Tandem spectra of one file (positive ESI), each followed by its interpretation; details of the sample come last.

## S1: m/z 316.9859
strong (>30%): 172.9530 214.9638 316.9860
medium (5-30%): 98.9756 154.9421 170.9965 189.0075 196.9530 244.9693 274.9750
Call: Reads as inorganic or metal-containing ion. (p = 0.80). Elutes at 0.4 min.

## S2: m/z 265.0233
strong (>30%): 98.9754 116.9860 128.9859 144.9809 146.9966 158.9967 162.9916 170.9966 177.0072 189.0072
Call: Reads as calcium adduct ion (CaC7H13O8+). (p = 0.97). Elutes at 0.3 min.

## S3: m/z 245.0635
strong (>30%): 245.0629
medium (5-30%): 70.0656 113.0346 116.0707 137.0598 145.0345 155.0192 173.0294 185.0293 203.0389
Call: Fragments with one fitting formula: 113.0346 C4H5N2O2+, 70.0656 C4H8N+. Commonly read as 70.0656 (proline immonium), though other structures fit. No confident formula. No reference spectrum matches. Elutes at 0.4 min.

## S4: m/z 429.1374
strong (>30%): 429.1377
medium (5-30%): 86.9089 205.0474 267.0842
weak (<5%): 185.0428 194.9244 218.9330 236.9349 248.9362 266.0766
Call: [M+Na]+ of C17H26O11; a weak lead is COc1cc(C(O)C(O)CO)cc(OC)c1OC1OC(CO)C(O)C(O)C1O or something close to it. Likely class: Organooxygen compounds. This scan alone may not settle the call. (p = 0.63). Elutes at 0.3 min.
Candidates for C17H26O11 [M+Na]+, with the chance of each: COc1cc(C(O)C(O)CO)cc(OC)c1OC1OC(CO)C(O)C(O)C1O 63%; not listed 37%
Peak formulas, by exact mass: 185.0428 = C6H10NaO5+; 205.0474 = C9H10NaO4+; 266.0766 = C11H15NaO6+•; 267.0842 = C11H16NaO6+; 429.1377 = C17H26NaO11+ precursor

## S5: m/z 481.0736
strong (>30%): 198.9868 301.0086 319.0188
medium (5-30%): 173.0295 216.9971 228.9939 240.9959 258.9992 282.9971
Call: Formula candidates: C13H23KN4O11P+, score 0.09. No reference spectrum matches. Elutes at 0.4 min.

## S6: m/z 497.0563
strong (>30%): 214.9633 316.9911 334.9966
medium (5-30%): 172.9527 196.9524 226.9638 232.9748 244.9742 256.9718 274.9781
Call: Reads as inorganic or metal-containing ion. (p = 0.80). Elutes at 0.3 min.

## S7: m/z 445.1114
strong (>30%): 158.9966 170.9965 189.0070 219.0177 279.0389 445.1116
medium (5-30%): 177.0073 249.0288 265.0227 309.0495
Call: Reads as metal adduct ion. (p = 0.57). Elutes at 0.3 min.

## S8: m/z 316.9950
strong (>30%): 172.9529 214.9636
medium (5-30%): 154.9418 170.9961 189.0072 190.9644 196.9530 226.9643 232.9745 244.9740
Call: Reads as inorganic or metal-containing ion. (p = 0.80). Elutes at 0.4 min.

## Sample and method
Source: Homo sapiens
Acquired on: Q Exactive
Method: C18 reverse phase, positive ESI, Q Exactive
Extract: ethanol-water (1:1)
Treatment: bacteriophage therapy with antibiotics
Material: skin swab
Clinical group: Staphylococcus aureus device infection
Time: day 20
Title: Bacteriophage
Tags: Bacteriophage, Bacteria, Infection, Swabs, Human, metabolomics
